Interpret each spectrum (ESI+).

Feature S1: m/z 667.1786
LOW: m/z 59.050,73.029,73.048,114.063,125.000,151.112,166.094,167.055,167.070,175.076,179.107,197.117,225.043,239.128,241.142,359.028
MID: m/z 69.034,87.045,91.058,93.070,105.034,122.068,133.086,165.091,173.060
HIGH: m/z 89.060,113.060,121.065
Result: By mass alone: 121.065 C8H9O+, 113.060 C6H9O2+, 93.070 C7H9+, 89.060 C4H9O2+, 87.045 C4H7O2+, 73.029 C3H5O2+, 69.034 C4H5O+, 59.050 C3H7O+. Eluted at 1029 s.

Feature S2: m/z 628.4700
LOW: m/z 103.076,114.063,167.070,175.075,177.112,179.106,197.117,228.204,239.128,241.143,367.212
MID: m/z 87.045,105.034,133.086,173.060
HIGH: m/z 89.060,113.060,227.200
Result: By mass alone: 113.060 C6H9O2+, 103.076 C5H11O2+, 89.060 C4H9O2+, 87.045 C4H7O2+. Eluted at 1023 s.

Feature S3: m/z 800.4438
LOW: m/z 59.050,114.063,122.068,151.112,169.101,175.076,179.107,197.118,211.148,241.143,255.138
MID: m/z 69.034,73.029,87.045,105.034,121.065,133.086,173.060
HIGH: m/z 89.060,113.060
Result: By mass alone: 121.065 C8H9O+, 113.060 C6H9O2+, 89.060 C4H9O2+, 87.045 C4H7O2+, 73.029 C3H5O2+, 69.034 C4H5O+. Eluted at 1015 s.

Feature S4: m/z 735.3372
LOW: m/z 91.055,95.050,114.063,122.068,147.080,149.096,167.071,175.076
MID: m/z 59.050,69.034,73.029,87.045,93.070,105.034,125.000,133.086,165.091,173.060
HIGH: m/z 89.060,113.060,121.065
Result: By mass alone: 121.065 C8H9O+, 113.060 C6H9O2+, 95.050 C6H7O+, 93.070 C7H9+, 91.055 C7H7+, 89.060 C4H9O2+, 87.045 C4H7O2+, 73.029 C3H5O2+, 69.034 C4H5O+, 59.050 C3H7O+. Eluted at 1016 s.

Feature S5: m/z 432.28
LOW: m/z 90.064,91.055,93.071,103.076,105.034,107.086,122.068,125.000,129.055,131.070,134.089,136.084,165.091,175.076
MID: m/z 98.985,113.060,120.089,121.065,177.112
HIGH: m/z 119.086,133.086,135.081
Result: By mass alone: 129.055 C6H9O3+, 121.065 C8H9O+, 119.086 C9H11+, 113.060 C6H9O2+, 107.086 C8H11+, 93.071 C7H9+, 91.055 C7H7+. Eluted at 1018 s.

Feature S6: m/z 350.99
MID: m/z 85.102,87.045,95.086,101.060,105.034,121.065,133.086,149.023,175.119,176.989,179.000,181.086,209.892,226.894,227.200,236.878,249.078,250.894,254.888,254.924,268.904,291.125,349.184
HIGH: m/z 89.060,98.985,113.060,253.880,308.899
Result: By mass alone: 121.065 C8H9O+, 113.060 C6H9O2+, 101.060 C5H9O2+, 95.086 C7H11+, 89.060 C4H9O2+, 87.045 C4H7O2+, 85.102 C6H13+. Eluted at 1014 s.

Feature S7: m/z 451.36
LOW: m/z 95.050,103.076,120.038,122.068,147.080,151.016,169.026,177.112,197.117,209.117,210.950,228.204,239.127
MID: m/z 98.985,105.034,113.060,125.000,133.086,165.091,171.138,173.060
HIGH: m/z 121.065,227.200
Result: By mass alone: 121.065 C8H9O+, 113.060 C6H9O2+, 103.076 C5H11O2+, 95.050 C6H7O+. Eluted at 1025 s.

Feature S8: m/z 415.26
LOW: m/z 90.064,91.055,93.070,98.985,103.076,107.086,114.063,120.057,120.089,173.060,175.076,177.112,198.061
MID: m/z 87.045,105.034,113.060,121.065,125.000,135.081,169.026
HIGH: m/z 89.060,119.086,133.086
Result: By mass alone: 121.065 C8H9O+, 119.086 C9H11+, 113.060 C6H9O2+, 107.086 C8H11+, 93.070 C7H9+, 91.055 C7H7+, 89.060 C4H9O2+, 87.045 C4H7O2+. Eluted at 1025 s.

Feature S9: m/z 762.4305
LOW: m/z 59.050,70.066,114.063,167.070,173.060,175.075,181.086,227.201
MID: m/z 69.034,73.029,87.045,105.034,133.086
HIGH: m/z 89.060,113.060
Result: By mass alone: 113.060 C6H9O2+, 89.060 C4H9O2+, 87.045 C4H7O2+, 73.029 C3H5O2+, 69.034 C4H5O+, 59.050 C3H7O+. Eluted at 1028 s.

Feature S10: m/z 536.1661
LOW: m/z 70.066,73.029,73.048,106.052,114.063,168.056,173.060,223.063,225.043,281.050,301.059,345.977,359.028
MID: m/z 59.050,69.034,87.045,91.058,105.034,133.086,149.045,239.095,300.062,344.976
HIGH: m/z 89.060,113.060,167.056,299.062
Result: By mass alone: 149.045 C5H9O5+, 113.060 C6H9O2+, 89.060 C4H9O2+, 87.045 C4H7O2+, 73.029 C3H5O2+, 70.066 C4H8N+, 69.034 C4H5O+. Eluted at 1015 s.

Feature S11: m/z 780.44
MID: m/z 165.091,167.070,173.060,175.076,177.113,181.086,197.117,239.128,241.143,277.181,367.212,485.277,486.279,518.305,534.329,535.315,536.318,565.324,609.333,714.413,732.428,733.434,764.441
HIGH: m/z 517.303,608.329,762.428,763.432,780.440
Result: Not annotated. Eluted at 1027 s.

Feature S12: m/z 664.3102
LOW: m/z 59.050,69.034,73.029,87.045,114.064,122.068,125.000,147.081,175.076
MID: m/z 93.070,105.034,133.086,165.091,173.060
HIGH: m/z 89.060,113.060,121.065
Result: By mass alone: 121.065 C8H9O+, 113.060 C6H9O2+, 93.070 C7H9+, 89.060 C4H9O2+, 87.045 C4H7O2+, 73.029 C3H5O2+, 69.034 C4H5O+, 59.050 C3H7O+. Eluted at 1015 s.

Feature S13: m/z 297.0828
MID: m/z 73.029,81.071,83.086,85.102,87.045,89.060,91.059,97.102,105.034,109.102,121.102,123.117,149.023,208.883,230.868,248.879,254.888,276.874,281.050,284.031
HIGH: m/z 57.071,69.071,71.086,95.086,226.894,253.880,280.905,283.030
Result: By mass alone: 95.086 C7H11+, 89.060 C4H9O2+, 87.045 C4H7O2+, 85.102 C6H13+, 83.086 C6H11+, 81.071 C6H9+, 73.029 C3H5O2+, 71.086 C5H11+, 69.071 C5H9+. Eluted at 1022 s.

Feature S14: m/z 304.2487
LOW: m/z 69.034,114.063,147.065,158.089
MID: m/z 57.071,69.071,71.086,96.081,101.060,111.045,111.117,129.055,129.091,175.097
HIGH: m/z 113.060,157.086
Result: By mass alone: 129.091 C7H13O2+, 111.117 C8H15+, 101.060 C5H9O2+, 96.081 C6H10N+, 71.086 C5H11+, 69.071 C5H9+. Eluted at 1017 s.

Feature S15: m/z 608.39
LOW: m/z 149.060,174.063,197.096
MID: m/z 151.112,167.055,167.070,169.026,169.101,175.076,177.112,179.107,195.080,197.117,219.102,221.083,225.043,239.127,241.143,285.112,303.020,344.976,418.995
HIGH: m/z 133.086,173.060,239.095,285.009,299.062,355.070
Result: Likely siloxane background ion. Estimated probability 0.95. Eluted at 1025 s.

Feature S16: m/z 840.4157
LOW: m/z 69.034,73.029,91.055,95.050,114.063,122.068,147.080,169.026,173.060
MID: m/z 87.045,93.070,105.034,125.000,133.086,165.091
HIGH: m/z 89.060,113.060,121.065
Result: By mass alone: 121.065 C8H9O+, 113.060 C6H9O2+, 95.050 C6H7O+, 93.070 C7H9+, 91.055 C7H7+, 89.060 C4H9O2+, 87.045 C4H7O2+, 73.029 C3H5O2+, 69.034 C4H5O+. Eluted at 1019 s.

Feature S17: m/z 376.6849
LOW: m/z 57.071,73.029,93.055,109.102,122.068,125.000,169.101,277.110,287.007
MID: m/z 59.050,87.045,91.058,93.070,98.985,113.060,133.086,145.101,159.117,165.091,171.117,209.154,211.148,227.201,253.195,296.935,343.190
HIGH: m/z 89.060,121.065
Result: By mass alone: 121.065 C8H9O+, 113.060 C6H9O2+, 109.102 C8H13+, 93.070 C7H9+, 93.055 C3H9O3+, 89.060 C4H9O2+, 87.045 C4H7O2+, 73.029 C3H5O2+, 59.050 C3H7O+. Eluted at 1021 s.

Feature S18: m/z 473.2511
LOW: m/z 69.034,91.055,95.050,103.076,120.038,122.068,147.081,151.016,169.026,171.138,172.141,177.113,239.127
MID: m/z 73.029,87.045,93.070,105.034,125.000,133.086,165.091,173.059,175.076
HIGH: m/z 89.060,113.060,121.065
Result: By mass alone: 121.065 C8H9O+, 113.060 C6H9O2+, 103.076 C5H11O2+, 95.050 C6H7O+, 93.070 C7H9+, 91.055 C7H7+, 89.060 C4H9O2+, 87.045 C4H7O2+, 73.029 C3H5O2+. Eluted at 1016 s.

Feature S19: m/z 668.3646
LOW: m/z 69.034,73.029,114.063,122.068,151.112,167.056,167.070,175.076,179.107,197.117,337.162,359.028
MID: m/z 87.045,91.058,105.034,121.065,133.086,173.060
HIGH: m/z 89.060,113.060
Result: By mass alone: 121.065 C8H9O+, 113.060 C6H9O2+, 89.060 C4H9O2+, 87.045 C4H7O2+, 73.029 C3H5O2+, 69.034 C4H5O+. Eluted at 1023 s.

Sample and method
Sample origin: Theonella swinhoei
Instrument: Q Exactive
Run details: material: whole sponge; strain: yellow chemotype
Study: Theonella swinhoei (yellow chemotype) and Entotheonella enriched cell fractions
